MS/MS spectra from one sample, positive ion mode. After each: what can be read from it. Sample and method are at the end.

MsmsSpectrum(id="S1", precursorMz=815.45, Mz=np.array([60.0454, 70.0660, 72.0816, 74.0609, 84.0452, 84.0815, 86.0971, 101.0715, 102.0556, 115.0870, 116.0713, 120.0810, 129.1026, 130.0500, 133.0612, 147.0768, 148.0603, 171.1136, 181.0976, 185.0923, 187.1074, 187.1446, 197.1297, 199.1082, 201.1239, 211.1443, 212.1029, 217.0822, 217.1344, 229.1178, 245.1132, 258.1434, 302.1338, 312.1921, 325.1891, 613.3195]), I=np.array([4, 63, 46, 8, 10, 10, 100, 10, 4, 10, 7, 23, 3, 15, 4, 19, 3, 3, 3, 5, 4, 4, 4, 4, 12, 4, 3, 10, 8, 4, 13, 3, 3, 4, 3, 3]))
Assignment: Small ions: 147.0768 C5H11N2O3+, 130.0500 C5H8NO3+, 116.0713 C5H10NO2+, 115.0870 C5H11N2O+, 101.0715 C4H9N2O+, 86.0971 C5H12N+, 84.0815 C5H10N+, 84.0452 C4H6NO+, 74.0609 C3H8NO+, 72.0816 C4H10N+, 70.0660 C4H8N+. Commonly read as 86.0971 (leucine or isoleucine immonium), 70.0660 (proline immonium), though other structures fit. tR 7.3 min.

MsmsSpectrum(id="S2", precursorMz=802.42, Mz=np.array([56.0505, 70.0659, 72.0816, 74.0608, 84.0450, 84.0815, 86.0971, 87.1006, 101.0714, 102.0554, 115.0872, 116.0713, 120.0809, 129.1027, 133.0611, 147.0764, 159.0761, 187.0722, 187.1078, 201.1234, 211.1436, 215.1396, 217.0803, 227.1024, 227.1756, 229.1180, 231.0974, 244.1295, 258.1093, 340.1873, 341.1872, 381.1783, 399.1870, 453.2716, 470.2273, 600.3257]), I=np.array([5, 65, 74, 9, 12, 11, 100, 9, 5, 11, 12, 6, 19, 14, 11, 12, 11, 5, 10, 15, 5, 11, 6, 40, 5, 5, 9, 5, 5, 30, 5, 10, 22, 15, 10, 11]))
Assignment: Small ions: 147.0764 C5H11N2O3+, 129.1027 C6H13N2O+, 116.0713 C5H10NO2+, 115.0872 C5H11N2O+, 102.0554 C4H8NO2+, 101.0714 C4H9N2O+, 86.0971 C5H12N+, 84.0815 C5H10N+, 84.0450 C4H6NO+, 74.0608 C3H8NO+, 72.0816 C4H10N+, 70.0659 C4H8N+. Commonly read as 86.0971 (leucine or isoleucine immonium), 70.0659 (proline immonium), though other structures fit. tR 7.3 min.

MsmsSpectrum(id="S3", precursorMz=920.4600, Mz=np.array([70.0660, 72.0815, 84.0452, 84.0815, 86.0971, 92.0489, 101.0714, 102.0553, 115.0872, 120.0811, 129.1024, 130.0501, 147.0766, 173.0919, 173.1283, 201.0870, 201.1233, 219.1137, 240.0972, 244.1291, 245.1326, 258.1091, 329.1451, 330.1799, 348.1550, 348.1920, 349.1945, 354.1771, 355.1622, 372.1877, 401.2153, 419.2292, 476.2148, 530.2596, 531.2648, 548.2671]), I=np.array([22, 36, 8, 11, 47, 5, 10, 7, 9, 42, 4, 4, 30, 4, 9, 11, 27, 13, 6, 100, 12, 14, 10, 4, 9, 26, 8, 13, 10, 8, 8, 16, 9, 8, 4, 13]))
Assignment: Small ions: 147.0766 C5H11N2O3+, 115.0872 C5H11N2O+, 102.0553 C4H8NO2+, 101.0714 C4H9N2O+, 86.0971 C5H12N+, 84.0815 C5H10N+, 84.0452 C4H6NO+, 72.0815 C4H10N+, 70.0660 C4H8N+. Commonly read as 86.0971 (leucine or isoleucine immonium), 70.0660 (proline immonium), though other structures fit. tR 7.3 min.

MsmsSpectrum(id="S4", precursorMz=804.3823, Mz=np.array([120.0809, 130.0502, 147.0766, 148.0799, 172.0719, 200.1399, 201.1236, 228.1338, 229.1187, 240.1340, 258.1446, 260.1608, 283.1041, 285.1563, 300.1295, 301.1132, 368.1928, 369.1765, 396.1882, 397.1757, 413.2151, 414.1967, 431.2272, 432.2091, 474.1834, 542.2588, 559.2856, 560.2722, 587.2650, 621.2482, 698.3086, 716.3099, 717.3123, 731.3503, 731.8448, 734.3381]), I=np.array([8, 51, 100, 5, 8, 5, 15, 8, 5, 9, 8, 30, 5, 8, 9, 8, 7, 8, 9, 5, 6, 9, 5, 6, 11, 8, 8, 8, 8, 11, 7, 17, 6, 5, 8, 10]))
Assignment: Small ions: 172.0719 C6H10N3O3+, 147.0766 C5H11N2O3+, 130.0502 C5H8NO3+. tR 7.4 min.

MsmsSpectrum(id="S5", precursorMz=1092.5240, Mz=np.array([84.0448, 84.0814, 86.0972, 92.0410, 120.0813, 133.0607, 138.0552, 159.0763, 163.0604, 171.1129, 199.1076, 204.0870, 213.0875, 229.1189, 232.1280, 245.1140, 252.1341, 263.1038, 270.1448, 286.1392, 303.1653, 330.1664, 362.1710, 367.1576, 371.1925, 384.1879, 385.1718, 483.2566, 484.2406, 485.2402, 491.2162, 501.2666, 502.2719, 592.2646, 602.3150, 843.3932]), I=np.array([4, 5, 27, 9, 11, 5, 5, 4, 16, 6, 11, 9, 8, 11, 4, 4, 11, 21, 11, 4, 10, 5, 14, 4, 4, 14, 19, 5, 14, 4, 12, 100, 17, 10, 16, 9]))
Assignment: Small ions: 138.0552 C7H8NO2+, 86.0972 C5H12N+. Commonly read as 86.0972 (leucine or isoleucine immonium), though other structures fit. tR 7.4 min.

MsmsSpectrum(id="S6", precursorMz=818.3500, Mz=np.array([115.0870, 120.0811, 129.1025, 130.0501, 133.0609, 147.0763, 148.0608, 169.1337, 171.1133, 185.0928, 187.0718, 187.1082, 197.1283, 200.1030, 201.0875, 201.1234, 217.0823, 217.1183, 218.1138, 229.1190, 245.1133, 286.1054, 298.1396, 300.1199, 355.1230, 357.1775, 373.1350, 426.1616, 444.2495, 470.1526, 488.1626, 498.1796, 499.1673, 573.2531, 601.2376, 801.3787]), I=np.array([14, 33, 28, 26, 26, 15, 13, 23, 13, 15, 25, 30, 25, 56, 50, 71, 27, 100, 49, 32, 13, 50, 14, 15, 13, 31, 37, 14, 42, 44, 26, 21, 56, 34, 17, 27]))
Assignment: Small ions: 171.1133 C8H15N2O2+, 147.0763 C5H11N2O3+, 130.0501 C5H8NO3+, 129.1025 C6H13N2O+, 115.0870 C5H11N2O+. tR 7.4 min.

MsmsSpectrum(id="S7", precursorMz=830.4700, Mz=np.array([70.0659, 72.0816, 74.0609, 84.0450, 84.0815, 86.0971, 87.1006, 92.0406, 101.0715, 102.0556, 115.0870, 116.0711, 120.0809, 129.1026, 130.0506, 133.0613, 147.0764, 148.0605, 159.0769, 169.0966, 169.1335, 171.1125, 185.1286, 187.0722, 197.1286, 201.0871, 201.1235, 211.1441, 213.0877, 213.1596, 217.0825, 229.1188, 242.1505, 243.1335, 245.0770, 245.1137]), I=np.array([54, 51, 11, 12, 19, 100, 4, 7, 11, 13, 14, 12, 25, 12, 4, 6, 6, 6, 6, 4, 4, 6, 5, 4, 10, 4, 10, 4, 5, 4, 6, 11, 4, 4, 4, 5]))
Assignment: Small ions: 159.0769 C6H11N2O3+, 147.0764 C5H11N2O3+, 129.1026 C6H13N2O+, 116.0711 C5H10NO2+, 115.0870 C5H11N2O+, 102.0556 C4H8NO2+, 101.0715 C4H9N2O+, 86.0971 C5H12N+, 84.0815 C5H10N+, 84.0450 C4H6NO+, 74.0609 C3H8NO+, 72.0816 C4H10N+, 70.0659 C4H8N+. Commonly read as 86.0971 (leucine or isoleucine immonium), 84.0815 (lysine or pipecolate immonium), 70.0659 (proline immonium), though other structures fit. tR 7.4 min.

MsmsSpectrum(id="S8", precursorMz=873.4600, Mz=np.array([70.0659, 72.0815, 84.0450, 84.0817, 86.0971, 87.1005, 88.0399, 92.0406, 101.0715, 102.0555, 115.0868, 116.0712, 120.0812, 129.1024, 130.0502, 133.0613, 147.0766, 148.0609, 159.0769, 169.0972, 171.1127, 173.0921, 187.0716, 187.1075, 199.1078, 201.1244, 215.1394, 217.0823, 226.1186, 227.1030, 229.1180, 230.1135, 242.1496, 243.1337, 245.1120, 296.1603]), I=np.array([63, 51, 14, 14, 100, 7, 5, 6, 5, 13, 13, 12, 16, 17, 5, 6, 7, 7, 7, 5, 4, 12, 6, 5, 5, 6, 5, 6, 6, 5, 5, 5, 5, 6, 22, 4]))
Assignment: Small ions: 173.0921 C7H13N2O3+, 159.0769 C6H11N2O3+, 147.0766 C5H11N2O3+, 130.0502 C5H8NO3+, 116.0712 C5H10NO2+, 115.0868 C5H11N2O+, 102.0555 C4H8NO2+, 101.0715 C4H9N2O+, 86.0971 C5H12N+, 84.0817 C5H10N+, 84.0450 C4H6NO+, 72.0815 C4H10N+, 70.0659 C4H8N+. Commonly read as 86.0971 (leucine or isoleucine immonium), 70.0659 (proline immonium), though other structures fit. tR 7.4 min.

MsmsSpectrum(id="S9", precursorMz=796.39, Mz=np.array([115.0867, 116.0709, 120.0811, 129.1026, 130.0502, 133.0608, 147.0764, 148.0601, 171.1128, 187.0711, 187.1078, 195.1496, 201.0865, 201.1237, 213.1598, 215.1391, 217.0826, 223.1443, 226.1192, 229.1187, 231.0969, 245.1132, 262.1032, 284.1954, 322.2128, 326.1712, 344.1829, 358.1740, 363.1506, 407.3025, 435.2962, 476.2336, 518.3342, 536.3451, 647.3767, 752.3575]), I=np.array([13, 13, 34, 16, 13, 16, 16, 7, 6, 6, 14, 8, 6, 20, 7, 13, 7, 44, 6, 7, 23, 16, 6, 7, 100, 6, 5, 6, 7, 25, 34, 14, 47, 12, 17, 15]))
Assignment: Small ions: 147.0764 C5H11N2O3+, 130.0502 C5H8NO3+, 129.1026 C6H13N2O+, 116.0709 C5H10NO2+, 115.0867 C5H11N2O+. tR 7.4 min.

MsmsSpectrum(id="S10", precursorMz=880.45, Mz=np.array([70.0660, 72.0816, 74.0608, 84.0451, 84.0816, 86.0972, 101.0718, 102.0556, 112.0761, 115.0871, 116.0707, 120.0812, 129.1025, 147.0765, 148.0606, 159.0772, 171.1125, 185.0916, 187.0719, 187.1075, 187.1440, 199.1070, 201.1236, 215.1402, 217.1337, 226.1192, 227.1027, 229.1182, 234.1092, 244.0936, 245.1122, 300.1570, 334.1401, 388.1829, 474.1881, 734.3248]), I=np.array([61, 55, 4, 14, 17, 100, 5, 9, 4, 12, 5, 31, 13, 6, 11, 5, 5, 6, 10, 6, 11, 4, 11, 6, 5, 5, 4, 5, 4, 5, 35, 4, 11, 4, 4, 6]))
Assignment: Small ions: 159.0772 C6H11N2O3+, 147.0765 C5H11N2O3+, 129.1025 C6H13N2O+, 115.0871 C5H11N2O+, 102.0556 C4H8NO2+, 86.0972 C5H12N+, 84.0816 C5H10N+, 84.0451 C4H6NO+, 72.0816 C4H10N+, 70.0660 C4H8N+. Commonly read as 86.0972 (leucine or isoleucine immonium), 84.0816 (lysine or pipecolate immonium), 70.0660 (proline immonium), though other structures fit. tR 7.4 min.

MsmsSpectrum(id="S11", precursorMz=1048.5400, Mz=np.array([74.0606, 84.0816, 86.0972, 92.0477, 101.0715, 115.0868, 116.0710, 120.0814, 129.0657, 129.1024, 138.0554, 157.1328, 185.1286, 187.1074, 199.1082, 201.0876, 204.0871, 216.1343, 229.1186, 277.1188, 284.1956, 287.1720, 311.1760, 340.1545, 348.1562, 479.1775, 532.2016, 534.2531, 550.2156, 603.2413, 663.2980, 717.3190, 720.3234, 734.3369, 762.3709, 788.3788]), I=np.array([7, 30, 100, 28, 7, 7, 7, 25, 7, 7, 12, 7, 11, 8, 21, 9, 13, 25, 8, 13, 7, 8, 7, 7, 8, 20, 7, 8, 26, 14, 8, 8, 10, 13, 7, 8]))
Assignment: Small ions: 138.0554 C7H8NO2+, 129.1024 C6H13N2O+, 129.0657 C5H9N2O2+, 116.0710 C5H10NO2+, 115.0868 C5H11N2O+, 101.0715 C4H9N2O+, 86.0972 C5H12N+, 84.0816 C5H10N+, 74.0606 C3H8NO+. Commonly read as 86.0972 (leucine or isoleucine immonium), 84.0816 (lysine or pipecolate immonium), though other structures fit. tR 7.4 min.

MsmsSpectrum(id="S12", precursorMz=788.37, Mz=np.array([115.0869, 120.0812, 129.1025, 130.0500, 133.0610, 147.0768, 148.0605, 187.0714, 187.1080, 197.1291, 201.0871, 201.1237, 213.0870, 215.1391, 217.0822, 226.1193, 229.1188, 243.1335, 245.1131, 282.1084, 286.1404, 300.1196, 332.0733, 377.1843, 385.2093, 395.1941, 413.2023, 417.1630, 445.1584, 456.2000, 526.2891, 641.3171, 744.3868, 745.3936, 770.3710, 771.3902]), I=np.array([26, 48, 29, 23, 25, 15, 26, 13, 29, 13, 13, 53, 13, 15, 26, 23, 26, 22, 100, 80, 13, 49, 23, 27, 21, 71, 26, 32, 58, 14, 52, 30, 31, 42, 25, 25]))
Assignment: Small ions: 147.0768 C5H11N2O3+, 130.0500 C5H8NO3+, 129.1025 C6H13N2O+, 115.0869 C5H11N2O+. tR 7.4 min.

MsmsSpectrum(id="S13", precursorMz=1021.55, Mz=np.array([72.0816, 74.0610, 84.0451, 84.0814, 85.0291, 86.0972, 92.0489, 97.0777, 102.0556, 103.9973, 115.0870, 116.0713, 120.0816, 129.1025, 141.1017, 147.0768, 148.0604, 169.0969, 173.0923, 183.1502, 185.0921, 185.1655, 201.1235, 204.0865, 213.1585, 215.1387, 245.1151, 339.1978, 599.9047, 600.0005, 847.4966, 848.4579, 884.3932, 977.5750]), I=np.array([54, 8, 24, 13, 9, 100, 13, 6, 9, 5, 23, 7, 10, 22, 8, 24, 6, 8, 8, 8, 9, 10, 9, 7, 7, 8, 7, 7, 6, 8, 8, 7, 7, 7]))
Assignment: Small ions: 173.0923 C7H13N2O3+, 147.0768 C5H11N2O3+, 129.1025 C6H13N2O+, 116.0713 C5H10NO2+, 115.0870 C5H11N2O+, 102.0556 C4H8NO2+, 86.0972 C5H12N+, 85.0291 C4H5O2+, 84.0814 C5H10N+, 84.0451 C4H6NO+, 74.0610 C3H8NO+, 72.0816 C4H10N+. Commonly read as 86.0972 (leucine or isoleucine immonium), 84.0451 (glutamate or glutamine fragment), though other structures fit. tR 7.4 min.

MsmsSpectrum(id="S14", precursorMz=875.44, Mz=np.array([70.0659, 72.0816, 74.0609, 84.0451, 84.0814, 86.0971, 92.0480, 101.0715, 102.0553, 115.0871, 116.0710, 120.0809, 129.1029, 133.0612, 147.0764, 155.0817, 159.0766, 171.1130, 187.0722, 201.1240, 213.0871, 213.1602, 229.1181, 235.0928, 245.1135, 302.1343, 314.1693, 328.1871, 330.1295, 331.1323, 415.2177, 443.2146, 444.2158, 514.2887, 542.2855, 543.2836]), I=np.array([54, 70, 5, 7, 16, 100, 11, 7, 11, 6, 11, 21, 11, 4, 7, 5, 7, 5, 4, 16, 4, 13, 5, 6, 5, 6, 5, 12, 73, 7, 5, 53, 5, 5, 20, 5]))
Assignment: Small ions: 159.0766 C6H11N2O3+, 147.0764 C5H11N2O3+, 129.1029 C6H13N2O+, 116.0710 C5H10NO2+, 115.0871 C5H11N2O+, 102.0553 C4H8NO2+, 101.0715 C4H9N2O+, 86.0971 C5H12N+, 84.0814 C5H10N+, 84.0451 C4H6NO+, 74.0609 C3H8NO+, 72.0816 C4H10N+, 70.0659 C4H8N+. Commonly read as 86.0971 (leucine or isoleucine immonium), 84.0814 (lysine or pipecolate immonium), 70.0659 (proline immonium), though other structures fit. tR 7.4 min.

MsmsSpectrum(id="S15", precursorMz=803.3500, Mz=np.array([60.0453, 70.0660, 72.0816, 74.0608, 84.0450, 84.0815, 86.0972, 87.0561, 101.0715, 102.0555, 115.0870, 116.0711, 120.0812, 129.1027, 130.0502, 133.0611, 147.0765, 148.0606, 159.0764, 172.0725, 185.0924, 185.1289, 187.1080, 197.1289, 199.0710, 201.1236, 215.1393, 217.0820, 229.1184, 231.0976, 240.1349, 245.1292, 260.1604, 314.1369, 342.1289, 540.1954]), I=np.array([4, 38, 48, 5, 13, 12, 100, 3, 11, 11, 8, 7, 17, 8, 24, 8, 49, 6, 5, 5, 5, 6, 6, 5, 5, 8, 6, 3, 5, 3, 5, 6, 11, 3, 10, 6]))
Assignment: Small ions: 147.0765 C5H11N2O3+, 130.0502 C5H8NO3+, 129.1027 C6H13N2O+, 116.0711 C5H10NO2+, 115.0870 C5H11N2O+, 102.0555 C4H8NO2+, 101.0715 C4H9N2O+, 86.0972 C5H12N+, 84.0815 C5H10N+, 84.0450 C4H6NO+, 74.0608 C3H8NO+, 72.0816 C4H10N+, 70.0660 C4H8N+. Commonly read as 86.0972 (leucine or isoleucine immonium), 70.0660 (proline immonium), though other structures fit. tR 7.4 min.

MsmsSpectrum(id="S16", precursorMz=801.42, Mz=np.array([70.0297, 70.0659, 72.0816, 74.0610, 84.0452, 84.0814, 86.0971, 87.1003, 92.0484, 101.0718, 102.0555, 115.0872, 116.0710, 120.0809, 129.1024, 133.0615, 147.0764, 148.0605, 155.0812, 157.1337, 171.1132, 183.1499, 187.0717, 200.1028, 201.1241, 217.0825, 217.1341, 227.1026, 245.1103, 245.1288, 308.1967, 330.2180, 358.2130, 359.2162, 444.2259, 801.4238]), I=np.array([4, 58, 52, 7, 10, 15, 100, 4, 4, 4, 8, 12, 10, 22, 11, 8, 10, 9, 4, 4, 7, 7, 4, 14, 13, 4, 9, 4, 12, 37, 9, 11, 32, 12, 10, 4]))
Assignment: Small ions: 171.1132 C8H15N2O2+, 147.0764 C5H11N2O3+, 129.1024 C6H13N2O+, 116.0710 C5H10NO2+, 115.0872 C5H11N2O+, 102.0555 C4H8NO2+, 86.0971 C5H12N+, 84.0814 C5H10N+, 84.0452 C4H6NO+, 72.0816 C4H10N+, 70.0659 C4H8N+. Commonly read as 86.0971 (leucine or isoleucine immonium), 84.0814 (lysine or pipecolate immonium), 70.0659 (proline immonium), though other structures fit. tR 7.4 min.

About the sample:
Species: Nostoc punctiforme
Acquired on: Q Exactive
Preparation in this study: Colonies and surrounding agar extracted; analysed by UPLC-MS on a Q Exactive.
Genotype: wild type
Strain: ATCC 29133 (PCC 73102)
Data set: Nostoc punctiforme ATCC 29133
Repository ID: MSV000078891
